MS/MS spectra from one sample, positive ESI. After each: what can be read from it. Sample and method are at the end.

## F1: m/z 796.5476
- 86.097 | 6 <C5H12N+>
- 99.081 | 2
- 117.092 | 3
- 146.982 | 14 <C2H5NaO4P+>
- 147.100 | 3
- 175.132 | 3
- 184.074 | 35
- 185.078 | 3
- 233.181 | 2
- 591.496 | 3
- 611.472 | 3
- 613.481 | 100
- 614.484 | 41
- 615.494 | 12 <C39H68O3P+>
- 616.503 | 2
- 735.468 | 3
- 736.475 | 2
- 737.474 | 79 <C39H71NaO9P+>
- 738.477 | 37
- 739.486 | 16
- 740.492 | 2
- 793.522 | 2
- 793.581 | 3
- 794.530 | 9
- 795.034 | 7
- 796.549 | 59 <precursor>
Interpretation: Tentatively the lipid PC 34:2;O (C42H80NO9P, [M+Na]+). Confidence 0.61. Retention 580 s.

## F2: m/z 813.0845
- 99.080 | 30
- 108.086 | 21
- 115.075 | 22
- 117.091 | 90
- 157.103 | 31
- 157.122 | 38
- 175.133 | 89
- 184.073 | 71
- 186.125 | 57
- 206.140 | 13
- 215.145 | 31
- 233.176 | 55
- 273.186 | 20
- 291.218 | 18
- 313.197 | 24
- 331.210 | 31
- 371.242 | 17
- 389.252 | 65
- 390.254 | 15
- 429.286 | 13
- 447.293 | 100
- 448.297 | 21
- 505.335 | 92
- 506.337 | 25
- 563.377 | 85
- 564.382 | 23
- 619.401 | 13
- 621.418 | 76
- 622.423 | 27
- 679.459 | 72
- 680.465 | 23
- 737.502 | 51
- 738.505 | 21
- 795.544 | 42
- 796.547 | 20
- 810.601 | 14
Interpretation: No confident match or formula. Retention 593 s.

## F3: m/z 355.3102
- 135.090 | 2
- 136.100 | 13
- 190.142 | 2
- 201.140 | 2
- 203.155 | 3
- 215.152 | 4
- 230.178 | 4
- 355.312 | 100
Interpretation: Formula candidates: C24H39N2+ (64% of fragment height). Retention 591 s.

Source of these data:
Source given for the study: food metagenome
Acquired on: maXis
Preparation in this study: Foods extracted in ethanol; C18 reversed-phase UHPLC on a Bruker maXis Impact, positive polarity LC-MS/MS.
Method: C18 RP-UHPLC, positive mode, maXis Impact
Extract: ethanol
Material: food
Dose: 1x dilution
Study: FOOD Project - Plate 1
Accession: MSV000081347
